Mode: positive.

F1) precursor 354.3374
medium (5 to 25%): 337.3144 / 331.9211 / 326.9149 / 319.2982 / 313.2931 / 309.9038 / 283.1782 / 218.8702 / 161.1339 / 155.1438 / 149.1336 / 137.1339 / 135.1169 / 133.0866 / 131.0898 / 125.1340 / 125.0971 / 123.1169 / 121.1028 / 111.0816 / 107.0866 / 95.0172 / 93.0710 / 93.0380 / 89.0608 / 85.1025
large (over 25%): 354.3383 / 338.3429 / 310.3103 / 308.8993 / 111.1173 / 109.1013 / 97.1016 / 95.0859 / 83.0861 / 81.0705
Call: Fragments with one fitting formula: 155.1438 C10H19O+, 149.1336 C11H17+, 135.1169 C10H15+, 133.0866 C6H13O3+, 125.0971 C8H13O+, 123.1169 C9H15+, 111.1173 C8H15+, 109.1013 C8H13+, 97.1016 C7H13+, 95.0859 C7H11+, 83.0861 C6H11+, 81.0705 C6H9+. Retention time: 5.7 min.

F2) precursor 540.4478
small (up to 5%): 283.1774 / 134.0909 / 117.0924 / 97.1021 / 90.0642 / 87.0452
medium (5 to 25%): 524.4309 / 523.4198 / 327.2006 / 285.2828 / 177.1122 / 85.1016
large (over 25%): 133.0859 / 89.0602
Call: Tentatively CCCCCCCCCCCCCCOCCOCCOCCOCCOCCOCCOCCO or a related isomer (C28H58O8, [M+NH4]+). Likely class: Organooxygen compounds. Retention time: 5.8 min.
Peak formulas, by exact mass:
- 85.1016: C6H13+
- 87.0452: C4H7O2+
- 523.4198: C28H59O8+ (loss of NH3)
Ranked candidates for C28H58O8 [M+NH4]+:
- CCCCCCCCCCCCCCOCCOCCOCCOCCOCCOCCOCCO, p=0.53
- none of these, p=0.47

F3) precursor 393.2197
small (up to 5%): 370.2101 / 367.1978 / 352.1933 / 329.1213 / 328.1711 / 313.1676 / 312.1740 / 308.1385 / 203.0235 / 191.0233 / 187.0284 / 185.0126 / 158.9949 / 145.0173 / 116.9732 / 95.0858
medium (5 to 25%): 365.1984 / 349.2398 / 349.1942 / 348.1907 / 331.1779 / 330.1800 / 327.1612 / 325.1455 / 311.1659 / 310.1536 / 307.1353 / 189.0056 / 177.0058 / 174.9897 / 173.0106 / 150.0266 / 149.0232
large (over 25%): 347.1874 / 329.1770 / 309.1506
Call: Likely calcium adduct ion: CaC15H37N4O3S+. Retention time: 5.8 min.

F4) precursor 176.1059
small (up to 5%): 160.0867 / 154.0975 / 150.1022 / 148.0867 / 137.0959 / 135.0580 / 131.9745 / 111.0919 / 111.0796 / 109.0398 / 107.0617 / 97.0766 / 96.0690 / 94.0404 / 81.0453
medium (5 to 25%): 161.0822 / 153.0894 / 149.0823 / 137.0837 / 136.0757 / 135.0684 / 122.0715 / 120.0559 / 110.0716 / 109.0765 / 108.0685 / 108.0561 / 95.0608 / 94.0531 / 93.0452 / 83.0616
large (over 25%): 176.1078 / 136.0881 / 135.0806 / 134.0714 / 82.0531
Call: Best ion formula, uncertain: C11H14NO+. The call may need more than this one scan. Retention time: 5.8 min.
Peak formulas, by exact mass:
- 135.0684: C8H9NO+•
- 135.0806: C9H11O+ (loss of C2H3N)
- 136.0757: C8H10NO+ (loss of C3H4)
- 136.0881: C9H12O+•
- 137.0959: C9H13O+ (loss of C2HN)
- 176.1078: C11H14NO+ precursor

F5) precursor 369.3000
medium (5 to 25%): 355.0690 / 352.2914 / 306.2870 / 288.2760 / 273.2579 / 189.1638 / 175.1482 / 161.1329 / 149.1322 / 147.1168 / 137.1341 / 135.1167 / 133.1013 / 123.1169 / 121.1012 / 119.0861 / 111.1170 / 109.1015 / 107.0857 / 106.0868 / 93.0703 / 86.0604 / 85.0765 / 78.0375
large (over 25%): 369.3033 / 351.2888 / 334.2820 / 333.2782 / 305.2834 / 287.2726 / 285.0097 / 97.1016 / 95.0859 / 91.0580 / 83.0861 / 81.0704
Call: C22H41O4+; most likely C22H40O4 as [M+H]+. No structure assigned. Retention time: 5.8 min.
Peak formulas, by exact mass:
- 81.0704: C6H9+
- 83.0861: C6H11+
- 93.0703: C7H9+
- 95.0859: C7H11+
- 97.1016: C7H13+
- 107.0857: C8H11+
- 109.1015: C8H13+
- 111.1170: C8H15+
- 119.0861: C9H11+
- 121.1012: C9H13+
- 123.1169: C9H15+
- 133.1013: C10H13+
- 135.1167: C10H15+
- 147.1168: C11H15+
- 149.1322: C11H17+
- 161.1329: C12H17+
- 175.1482: C13H19+
- 189.1638: C14H21+
- 273.2579: C20H33+ (loss of C2H8O4)
- 305.2834: C21H37O+ (loss of CH2O2 + H2O)
- 333.2782: C22H37O2+ (loss of 2 H2O)
- 351.2888: C22H39O3+ (loss of H2O)
- 369.3033: C22H41O4+ precursor

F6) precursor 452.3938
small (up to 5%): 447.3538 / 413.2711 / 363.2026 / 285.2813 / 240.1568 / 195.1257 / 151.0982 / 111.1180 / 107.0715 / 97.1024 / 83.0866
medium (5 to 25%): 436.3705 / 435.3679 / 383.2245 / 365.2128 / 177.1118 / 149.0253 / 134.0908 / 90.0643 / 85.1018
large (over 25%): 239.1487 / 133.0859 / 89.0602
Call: Tentatively CCCCCCCCCCCCCCOCCOCCOCCOCCOCCO or a related isomer (C24H50O6, [M+NH4]+). Retention time: 5.8 min.
Peak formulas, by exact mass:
- 85.1018: C6H13+
- 97.1024: C7H13+
- 107.0715: C4H11O3+
- 239.1487: C10H23O6+
- 435.3679: C24H51O6+ (loss of NH3)
Ranked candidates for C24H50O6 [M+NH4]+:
- CCCCCCCCCCCCCCOCCOCCOCCOCCOCCO, p=0.55
- none of these, p=0.45

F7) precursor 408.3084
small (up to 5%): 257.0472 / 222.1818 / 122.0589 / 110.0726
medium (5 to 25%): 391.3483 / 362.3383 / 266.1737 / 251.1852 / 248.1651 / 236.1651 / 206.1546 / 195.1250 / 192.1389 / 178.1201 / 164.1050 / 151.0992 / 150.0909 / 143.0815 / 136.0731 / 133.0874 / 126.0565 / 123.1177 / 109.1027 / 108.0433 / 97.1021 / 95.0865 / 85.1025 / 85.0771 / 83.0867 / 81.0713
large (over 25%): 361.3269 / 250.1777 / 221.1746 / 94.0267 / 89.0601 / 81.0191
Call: Fragments with one fitting formula: 143.0815 C6H11N2O2+, 123.1177 C9H15+, 97.1021 C7H13+, 95.0865 C7H11+, 89.0601 C4H9O2+. Commonly read as 89.0601 (polyethylene glycol unit), though other structures fit. Retention time: 5.8 min.

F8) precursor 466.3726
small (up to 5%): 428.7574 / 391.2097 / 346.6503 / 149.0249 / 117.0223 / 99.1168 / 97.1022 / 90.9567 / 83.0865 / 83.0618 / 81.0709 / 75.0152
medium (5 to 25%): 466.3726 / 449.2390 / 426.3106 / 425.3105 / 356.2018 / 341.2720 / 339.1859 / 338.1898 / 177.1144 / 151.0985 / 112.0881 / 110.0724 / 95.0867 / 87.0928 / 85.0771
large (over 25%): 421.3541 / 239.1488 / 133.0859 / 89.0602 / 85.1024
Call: C24H52NO7+; most likely C24H48O7 as [M+NH4]+. No structure assigned. This scan alone may not settle the call. Retention time: 5.8 min.
Peak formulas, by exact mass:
- 81.0709: C6H9+
- 83.0865: C6H11+
- 95.0867: C7H11+
- 239.1488: C10H23O6+
- 421.3541: C23H49O6+ (loss of CH3NO)
- 466.3726: C24H52NO7+ precursor

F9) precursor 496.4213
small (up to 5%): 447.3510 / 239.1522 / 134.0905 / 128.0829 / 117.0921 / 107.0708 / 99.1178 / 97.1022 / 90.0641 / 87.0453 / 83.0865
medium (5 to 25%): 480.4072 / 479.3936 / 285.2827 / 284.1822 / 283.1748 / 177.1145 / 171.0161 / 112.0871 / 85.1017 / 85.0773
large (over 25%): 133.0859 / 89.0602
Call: Tentatively 3,6,9,12,15,18-Hexaoxadotriacontan-1-ol, CCCCCCCCCCCCCCOCCOCCOCCOCCOCCOCCO or a related isomer (C26H54O7, [M+NH4]+). Likely class: Organooxygen compounds. Retention time: 5.8 min.
Peak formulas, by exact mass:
- 85.1017: C6H13+
- 283.1748: C12H27O7+
- 479.3936: C26H55O7+ (loss of NH3)
Ranked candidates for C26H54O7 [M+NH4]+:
- 3,6,9,12,15,18-Hexaoxadotriacontan-1-ol, CCCCCCCCCCCCCCOCCOCCOCCOCCOCCOCCO, p=0.58
- none of these, p=0.42

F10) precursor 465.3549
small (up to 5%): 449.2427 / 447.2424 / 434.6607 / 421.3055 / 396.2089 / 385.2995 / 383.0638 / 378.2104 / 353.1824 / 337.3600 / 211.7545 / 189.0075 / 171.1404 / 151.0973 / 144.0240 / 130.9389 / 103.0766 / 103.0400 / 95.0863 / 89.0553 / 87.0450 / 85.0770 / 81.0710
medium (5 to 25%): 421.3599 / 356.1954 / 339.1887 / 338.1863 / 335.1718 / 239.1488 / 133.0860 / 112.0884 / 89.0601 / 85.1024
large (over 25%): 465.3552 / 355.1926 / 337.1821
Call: Fragments with one fitting formula: 89.0601 C4H9O2+, 87.0450 C4H7O2+, 85.0770 C4H9N2+. Commonly read as 89.0601 (polyethylene glycol unit), though other structures fit. Retention time: 5.7 min.

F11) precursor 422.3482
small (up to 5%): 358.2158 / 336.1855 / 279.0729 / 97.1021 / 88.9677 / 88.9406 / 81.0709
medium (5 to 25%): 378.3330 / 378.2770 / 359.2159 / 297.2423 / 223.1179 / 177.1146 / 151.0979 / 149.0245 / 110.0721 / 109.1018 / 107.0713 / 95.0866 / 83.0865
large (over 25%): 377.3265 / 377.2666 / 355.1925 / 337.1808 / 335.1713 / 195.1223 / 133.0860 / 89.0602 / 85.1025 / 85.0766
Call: Best ion formula, uncertain: C22H48NO6+. This scan alone may not settle the call. Some main peaks are unassigned, so the spectrum may be mixed. Retention time: 5.8 min.

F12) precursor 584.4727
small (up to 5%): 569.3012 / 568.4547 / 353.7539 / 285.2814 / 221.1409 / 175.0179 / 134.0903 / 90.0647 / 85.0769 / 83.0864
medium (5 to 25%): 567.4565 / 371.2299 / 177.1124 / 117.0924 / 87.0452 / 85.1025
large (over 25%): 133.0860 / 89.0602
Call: Tentatively CCCCCCCCCCCCCCOCCOCCOCCOCCOCCOCCOCCOCCO or a related isomer (C30H62O9, [M+NH4]+). Retention time: 5.8 min.
Peak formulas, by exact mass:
- 87.0452: C4H7O2+
- 89.0602: C4H9O2+
- 133.0860: C6H13O3+
- 177.1124: C8H17O4+
- 371.2299: C16H35O9+
Ranked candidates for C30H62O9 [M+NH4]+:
- CCCCCCCCCCCCCCOCCOCCOCCOCCOCCOCCOCCOCCO, p=0.64
- none of these, p=0.36

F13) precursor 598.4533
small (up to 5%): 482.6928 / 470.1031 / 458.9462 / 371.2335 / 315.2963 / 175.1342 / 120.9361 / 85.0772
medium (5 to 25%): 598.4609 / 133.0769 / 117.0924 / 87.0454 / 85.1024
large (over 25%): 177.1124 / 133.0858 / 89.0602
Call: C30H64NO10+; most likely C30H60O10 as [M+NH4]+. No structure assigned. This scan alone may not settle the call. Retention time: 5.8 min.
Peak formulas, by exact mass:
- 85.1024: C6H13+
- 89.0602: C4H9O2+
- 133.0858: C6H13O3+
- 175.1342: C9H19O3+
- 177.1124: C8H17O4+
- 598.4609: C30H64NO10+ precursor
Ranked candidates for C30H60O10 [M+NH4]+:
- CCCCCCCCCCCCCC(=O)OCCOCCOCCOCCOCCOCCOCCOCCO, p=0.47
- none of these, p=0.53

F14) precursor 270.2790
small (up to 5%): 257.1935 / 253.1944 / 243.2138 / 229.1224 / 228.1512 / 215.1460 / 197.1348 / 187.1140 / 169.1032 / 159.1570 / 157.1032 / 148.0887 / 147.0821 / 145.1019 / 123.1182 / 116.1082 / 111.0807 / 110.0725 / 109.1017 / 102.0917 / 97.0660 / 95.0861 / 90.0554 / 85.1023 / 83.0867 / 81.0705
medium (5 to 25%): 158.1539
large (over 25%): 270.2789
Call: C17H36NO+; most likely C17H35NO as [M+H]+. No structure assigned. Retention time: 5.8 min.
Peak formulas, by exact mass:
- 81.0705: C6H9+
- 83.0867: C6H11+
- 85.1023: C6H13+
- 95.0861: C7H11+
- 97.0660: C6H9O+
- 102.0917: C5H12NO+
- 109.1017: C8H13+
- 111.0807: C7H11O+
- 116.1082: C6H14NO+
- 123.1182: C9H15+
- 158.1539: C9H20NO+
- 270.2789: C17H36NO+ precursor
Ranked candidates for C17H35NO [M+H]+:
- N-octylnonanamide, CCCCCCCCNC(=O)CCCCCCCC, p=0.27
- 7-methyl-N-octyloctanamide, CCCCCCCCNC(=O)CCCCCC(C)C, p=0.04
- none of these, p=0.69

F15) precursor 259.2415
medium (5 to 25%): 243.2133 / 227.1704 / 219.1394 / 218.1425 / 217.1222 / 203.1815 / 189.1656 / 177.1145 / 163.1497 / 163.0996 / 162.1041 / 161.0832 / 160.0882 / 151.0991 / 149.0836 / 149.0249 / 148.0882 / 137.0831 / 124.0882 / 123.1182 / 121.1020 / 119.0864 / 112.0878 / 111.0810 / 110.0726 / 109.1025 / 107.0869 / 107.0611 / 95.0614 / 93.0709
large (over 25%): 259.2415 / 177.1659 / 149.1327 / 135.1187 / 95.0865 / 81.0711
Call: Composition C19H31+; not identified further. Retention time: 5.8 min.

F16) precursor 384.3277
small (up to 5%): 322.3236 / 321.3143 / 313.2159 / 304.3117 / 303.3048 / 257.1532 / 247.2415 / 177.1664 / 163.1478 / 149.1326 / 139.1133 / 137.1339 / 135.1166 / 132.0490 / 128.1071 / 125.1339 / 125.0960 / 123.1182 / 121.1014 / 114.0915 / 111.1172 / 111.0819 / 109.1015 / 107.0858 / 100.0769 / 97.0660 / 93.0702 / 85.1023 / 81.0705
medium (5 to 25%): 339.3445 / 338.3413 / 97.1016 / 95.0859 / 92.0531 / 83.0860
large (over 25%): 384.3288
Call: Formula candidates: C23H46NOS+ (85% of fragment height). Fragments with one fitting formula: 163.1478 C12H19+, 149.1326 C11H17+, 135.1166 C10H15+, 121.1014 C9H13+, 111.1172 C8H15+, 109.1015 C8H13+, 107.0858 C8H11+, 97.1016 C7H13+, 95.0859 C7H11+, 93.0702 C7H9+, 83.0860 C6H11+, 81.0705 C6H9+. Retention time: 5.8 min.

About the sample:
Listed for the study as a whole: Homo sapiens, environmental samples
MS platform: Orbitrap (Q-Exactive)
Study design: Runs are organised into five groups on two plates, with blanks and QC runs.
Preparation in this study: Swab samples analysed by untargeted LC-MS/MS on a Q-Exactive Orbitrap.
Material: swab
